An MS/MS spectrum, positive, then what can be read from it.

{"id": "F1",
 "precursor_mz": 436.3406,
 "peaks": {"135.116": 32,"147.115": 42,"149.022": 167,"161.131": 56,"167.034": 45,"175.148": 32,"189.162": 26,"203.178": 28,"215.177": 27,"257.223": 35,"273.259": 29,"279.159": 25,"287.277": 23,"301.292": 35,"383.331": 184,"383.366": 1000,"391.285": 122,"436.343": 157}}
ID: The ion is C26H46NO4+. A better scan would help confirm this. Much of the strong signal is not assigned to this ion. tR 673 s.

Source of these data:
Sample origin: Mus musculus
Study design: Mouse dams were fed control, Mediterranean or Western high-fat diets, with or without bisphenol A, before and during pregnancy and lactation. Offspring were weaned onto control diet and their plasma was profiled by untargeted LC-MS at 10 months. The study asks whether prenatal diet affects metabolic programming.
Sample metadata: treatment: maternal Mediterranean high-fat diet, no BPA; material: plasma; time: 10 months
Project: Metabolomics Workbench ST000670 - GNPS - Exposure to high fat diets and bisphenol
